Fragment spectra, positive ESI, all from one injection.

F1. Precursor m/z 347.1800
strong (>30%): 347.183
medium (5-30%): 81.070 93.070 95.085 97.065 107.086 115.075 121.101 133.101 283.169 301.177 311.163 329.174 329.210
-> Small ions: 115.075 C6H11O2+, 107.086 C8H11+, 97.065 C6H9O+, 95.085 C7H11+, 93.070 C7H9+, 81.070 C6H9+. Eluted at 8.5 min.

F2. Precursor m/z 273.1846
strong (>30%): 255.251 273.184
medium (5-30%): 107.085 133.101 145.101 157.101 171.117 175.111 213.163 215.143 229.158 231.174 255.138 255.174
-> Composition C18H25O2+; not identified further. Eluted at 9.0 min.
Peaks: 107.085 C8H11+; 157.101 C12H13+; 171.117 C13H15+; 175.111 C12H15O+; 213.163 C16H21+; 215.143 C15H19O+; 229.158 C16H21O+; 231.174 C16H23O+; 255.174 C18H23O+; 273.184 C18H25O2+ precursor

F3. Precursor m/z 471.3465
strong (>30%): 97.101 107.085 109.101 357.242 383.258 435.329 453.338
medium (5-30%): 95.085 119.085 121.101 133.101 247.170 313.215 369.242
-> C30H47O4+; most likely C30H46O4 as [M+H]+. No structure assigned. Eluted at 8.5 min.
Peaks: 95.085 C7H11+; 97.101 C7H13+; 107.085 C8H11+; 109.101 C8H13+; 119.085 C9H11+; 247.170 C16H23O2+; 313.215 C21H29O2+; 357.242 C23H33O3+; 369.242 C24H33O3+; 383.258 C25H35O3+

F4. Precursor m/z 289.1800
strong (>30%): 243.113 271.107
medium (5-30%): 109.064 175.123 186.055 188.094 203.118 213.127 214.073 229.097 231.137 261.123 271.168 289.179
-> Tentative composition C18H25O3+. Eluted at 7.6 min.

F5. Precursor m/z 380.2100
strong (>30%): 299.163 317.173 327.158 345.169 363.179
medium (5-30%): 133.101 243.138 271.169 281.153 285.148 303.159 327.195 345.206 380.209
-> No annotation. Eluted at 7.5 min.

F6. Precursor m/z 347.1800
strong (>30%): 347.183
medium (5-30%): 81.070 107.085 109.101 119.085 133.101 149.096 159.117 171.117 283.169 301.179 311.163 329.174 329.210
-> Small ions: 171.117 C13H15+, 159.117 C12H15+, 149.096 C10H13O+, 119.085 C9H11+, 109.101 C8H13+, 107.085 C8H11+, 81.070 C6H9+. Eluted at 8.2 min.

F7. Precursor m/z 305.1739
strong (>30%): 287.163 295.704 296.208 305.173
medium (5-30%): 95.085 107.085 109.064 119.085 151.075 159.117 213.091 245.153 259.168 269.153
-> Tentative composition C18H25O4+. Eluted at 8.4 min.
Peaks: 95.085 C7H11+; 107.085 C8H11+; 109.064 C7H9O+; 119.085 C9H11+; 151.075 C9H11O2+; 159.117 C12H15+; 245.153 C16H21O2+; 259.168 C17H23O2+; 269.153 C18H21O2+; 287.163 C18H23O3+; 305.173 C18H25O4+ precursor

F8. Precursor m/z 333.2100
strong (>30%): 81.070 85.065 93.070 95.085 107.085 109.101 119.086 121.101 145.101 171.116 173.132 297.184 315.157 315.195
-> Small ions: 173.132 C13H17+, 171.116 C13H15+, 119.086 C9H11+, 109.101 C8H13+, 107.085 C8H11+, 95.085 C7H11+, 93.070 C7H9+, 85.065 C5H9O+, 81.070 C6H9+. Eluted at 8.5 min.

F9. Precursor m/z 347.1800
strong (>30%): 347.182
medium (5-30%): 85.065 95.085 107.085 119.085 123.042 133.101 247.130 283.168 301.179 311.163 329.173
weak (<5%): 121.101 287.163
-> Small ions: 119.085 C9H11+, 107.085 C8H11+, 95.085 C7H11+, 85.065 C5H9O+. Eluted at 7.5 min.

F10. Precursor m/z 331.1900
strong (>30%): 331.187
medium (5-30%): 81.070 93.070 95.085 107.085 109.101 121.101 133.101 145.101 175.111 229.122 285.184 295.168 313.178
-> Precursor loses 2 H2O to 295.168, CH2O2 to 285.184. Small ions: 109.101 C8H13+, 107.085 C8H11+, 95.085 C7H11+, 93.070 C7H9+, 81.070 C6H9+. Eluted at 9.0 min.

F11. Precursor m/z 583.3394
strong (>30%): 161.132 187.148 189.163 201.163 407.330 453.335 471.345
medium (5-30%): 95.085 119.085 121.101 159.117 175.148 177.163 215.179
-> Ranked ion formulas (unconfirmed): C31H52O8P+, score 0.39. Small ions: 161.132 C12H17+, 159.117 C12H15+, 119.085 C9H11+, 95.085 C7H11+. Eluted at 8.7 min.

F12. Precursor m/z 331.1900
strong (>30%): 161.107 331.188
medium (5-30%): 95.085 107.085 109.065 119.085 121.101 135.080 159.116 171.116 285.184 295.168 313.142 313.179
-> Composition C20H27O4+; not identified further. Eluted at 7.7 min.
Peaks: 95.085 C7H11+; 107.085 C8H11+; 109.065 C7H9O+; 119.085 C9H11+; 135.080 C9H11O+; 159.116 C12H15+; 171.116 C13H15+; 285.184 C19H25O2+; 295.168 C20H23O2+; 313.179 C20H25O3+; 331.188 C20H27O4+ precursor

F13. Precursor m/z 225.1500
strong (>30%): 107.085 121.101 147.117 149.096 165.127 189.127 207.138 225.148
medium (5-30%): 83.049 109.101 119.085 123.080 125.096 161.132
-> Small ions: 165.127 C11H17O+, 161.132 C12H17+, 149.096 C10H13O+, 147.117 C11H15+, 125.096 C8H13O+, 123.080 C8H11O+, 119.085 C9H11+, 109.101 C8H13+, 107.085 C8H11+, 83.049 C5H7O+. Eluted at 7.4 min.

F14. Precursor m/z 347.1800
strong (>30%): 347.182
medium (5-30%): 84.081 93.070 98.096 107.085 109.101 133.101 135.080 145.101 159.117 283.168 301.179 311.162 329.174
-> Small ions: 159.117 C12H15+, 135.080 C9H11O+, 109.101 C8H13+, 107.085 C8H11+, 98.096 C6H12N+, 93.070 C7H9+, 84.081 C5H10N+. Often a marker: 84.081 (lysine or pipecolate immonium); isomers are possible. Eluted at 7.7 min.

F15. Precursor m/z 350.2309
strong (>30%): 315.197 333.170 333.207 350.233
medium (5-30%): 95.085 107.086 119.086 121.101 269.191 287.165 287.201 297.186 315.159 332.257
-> C20H32NO4+; most likely C20H28O4 as [M+NH4]+. No structure assigned. Eluted at 8.9 min.
Peaks: 95.085 C7H11+; 107.086 C8H11+; 119.086 C9H11+; 287.201 C19H27O2+; 297.186 C20H25O2+; 333.207 C20H29O4+; 350.233 C20H32NO4+ precursor

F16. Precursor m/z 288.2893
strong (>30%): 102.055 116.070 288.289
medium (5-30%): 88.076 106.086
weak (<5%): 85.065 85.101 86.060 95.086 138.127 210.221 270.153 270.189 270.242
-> Composition C17H38NO2+; not identified further. Eluted at 9.1 min.

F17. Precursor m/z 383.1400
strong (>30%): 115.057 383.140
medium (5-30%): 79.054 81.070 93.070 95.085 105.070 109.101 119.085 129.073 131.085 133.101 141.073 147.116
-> Small ions: 147.116 C11H15+, 131.085 C10H11+, 119.085 C9H11+, 109.101 C8H13+, 105.070 C8H9+, 95.085 C7H11+, 93.070 C7H9+, 81.070 C6H9+, 79.054 C6H7+. Eluted at 8.9 min.

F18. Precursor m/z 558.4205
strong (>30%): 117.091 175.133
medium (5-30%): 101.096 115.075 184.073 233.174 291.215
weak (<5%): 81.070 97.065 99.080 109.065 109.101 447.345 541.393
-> [M+NH4]+ of C27H56O10; best candidate, uncertain: PPG (9), CC(O)COC(C)COC(C)COC(C)COC(C)COC(C)COC(C)COC(C)COC(C)CO. Eluted at 8.5 min.
Peaks: 81.070 C6H9+; 97.065 C6H9O+; 99.080 C6H11O+; 101.096 C6H13O+; 115.075 C6H11O2+; 117.091 C6H13O2+; 175.133 C9H19O3+; 233.174 C12H25O4+; 291.215 C15H31O5+
Structure candidates for C27H56O10 [M+NH4]+, most likely first: PPG (9), CC(O)COC(C)COC(C)COC(C)COC(C)COC(C)COC(C)COC(C)COC(C)CO: 67%; none of these: 33%

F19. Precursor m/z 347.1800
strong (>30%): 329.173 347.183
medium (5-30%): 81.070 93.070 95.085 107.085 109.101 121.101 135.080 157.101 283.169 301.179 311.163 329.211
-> Small ions: 157.101 C12H13+, 135.080 C9H11O+, 109.101 C8H13+, 107.085 C8H11+, 95.085 C7H11+, 93.070 C7H9+, 81.070 C6H9+. Eluted at 8.8 min.

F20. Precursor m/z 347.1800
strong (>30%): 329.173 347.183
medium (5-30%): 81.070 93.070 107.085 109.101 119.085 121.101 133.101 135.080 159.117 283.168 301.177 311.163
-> Small ions: 159.117 C12H15+, 135.080 C9H11O+, 119.085 C9H11+, 109.101 C8H13+, 107.085 C8H11+, 93.070 C7H9+, 81.070 C6H9+. Eluted at 7.9 min.

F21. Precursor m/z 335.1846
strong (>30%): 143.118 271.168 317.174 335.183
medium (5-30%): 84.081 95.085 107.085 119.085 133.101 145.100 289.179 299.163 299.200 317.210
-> Precursor loses H2O to 317.174, 2 H2O to 299.163, CH2O2 to 289.179, CH2O2 + H2O to 271.168. Small ions: 143.118 C7H15N2O+, 119.085 C9H11+, 107.085 C8H11+, 95.085 C7H11+, 84.081 C5H10N+. Often a marker: 84.081 (lysine or pipecolate immonium); isomers are possible. Eluted at 7.6 min.

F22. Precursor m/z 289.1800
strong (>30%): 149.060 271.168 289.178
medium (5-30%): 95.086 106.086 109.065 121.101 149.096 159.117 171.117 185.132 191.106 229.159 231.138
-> C18H25O3+; most likely C18H24O3 as [M+H]+. No structure assigned. Eluted at 8.9 min.
Peaks: 95.086 C7H11+; 109.065 C7H9O+; 149.060 C9H9O2+; 149.096 C10H13O+; 159.117 C12H15+; 171.117 C13H15+; 185.132 C14H17+; 191.106 C12H15O2+; 229.159 C16H21O+; 231.138 C15H19O2+; 271.168 C18H23O2+; 289.178 C18H25O3+ precursor

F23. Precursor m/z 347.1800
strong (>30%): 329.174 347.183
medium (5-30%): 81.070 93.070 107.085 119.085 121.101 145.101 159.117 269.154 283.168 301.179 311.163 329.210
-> Small ions: 159.117 C12H15+, 119.085 C9H11+, 107.085 C8H11+, 93.070 C7H9+, 81.070 C6H9+. Eluted at 8.1 min.

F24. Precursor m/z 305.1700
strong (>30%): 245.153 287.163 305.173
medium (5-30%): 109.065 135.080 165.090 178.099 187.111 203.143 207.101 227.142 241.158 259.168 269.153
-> Small ions: 109.065 C7H9O+. Eluted at 7.8 min.

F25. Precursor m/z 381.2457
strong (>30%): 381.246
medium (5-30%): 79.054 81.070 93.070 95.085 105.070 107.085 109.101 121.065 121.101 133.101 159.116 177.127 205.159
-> Tentative composition C18H37O8+. This spectrum alone may not be enough to confirm it. Eluted at 8.3 min.
Peaks: 79.054 C6H7+; 81.070 C6H9+; 93.070 C7H9+; 95.085 C7H11+; 105.070 C8H9+; 107.085 C8H11+; 109.101 C8H13+; 121.065 C8H9O+; 159.116 C12H15+; 177.127 C12H17O+; 205.159 C14H21O+; 381.246 C18H37O8+ precursor
Structure candidates for C18H36O8 [M+H]+, most likely first: CC(O)COC(C)COC(C)COC(C)COC(C)COC(C)C(=O)O (in silico): 10%; none of these: 90%

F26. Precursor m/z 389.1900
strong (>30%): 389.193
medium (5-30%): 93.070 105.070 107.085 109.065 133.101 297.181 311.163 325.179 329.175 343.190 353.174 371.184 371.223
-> Small ions: 109.065 C7H9O+, 107.085 C8H11+, 105.070 C8H9+, 93.070 C7H9+. Eluted at 7.5 min.

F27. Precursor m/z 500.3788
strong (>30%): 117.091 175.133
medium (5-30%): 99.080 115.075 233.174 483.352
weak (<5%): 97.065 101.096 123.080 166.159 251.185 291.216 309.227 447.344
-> [M+NH4]+ of C24H50O9, probably PPG (8), CC(O)COC(C)COC(C)COC(C)COC(C)COC(C)COC(C)COC(C)CO. Eluted at 7.8 min.
Peaks: 99.080 C6H11O+; 101.096 C6H13O+; 115.075 C6H11O2+; 117.091 C6H13O2+; 175.133 C9H19O3+; 233.174 C12H25O4+; 483.352 C24H51O9+
Structure candidates for C24H50O9 [M+NH4]+, most likely first: PPG (8), CC(O)COC(C)COC(C)COC(C)COC(C)COC(C)COC(C)COC(C)CO: 76%; OCCCOCCCOCCCOCCCOCCCOCCCOCCCOCCCO: 5%; CC(O)COC(C)COC(C)COC(C)COCC(C)OCC(C)OCC(C)OCC(C)O: 4%; none of these: 15%

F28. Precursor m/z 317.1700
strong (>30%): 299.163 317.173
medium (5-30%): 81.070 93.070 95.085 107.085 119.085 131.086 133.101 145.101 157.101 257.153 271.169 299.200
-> Small ions: 157.101 C12H13+, 131.086 C10H11+, 119.085 C9H11+, 107.085 C8H11+, 95.085 C7H11+, 93.070 C7H9+, 81.070 C6H9+. Eluted at 8.6 min.

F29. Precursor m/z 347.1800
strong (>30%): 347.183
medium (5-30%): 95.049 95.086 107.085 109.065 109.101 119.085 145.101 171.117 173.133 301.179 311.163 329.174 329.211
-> Small ions: 173.133 C13H17+, 171.117 C13H15+, 119.085 C9H11+, 109.101 C8H13+, 109.065 C7H9O+, 107.085 C8H11+, 95.086 C7H11+, 95.049 C6H7O+. Eluted at 8.9 min.
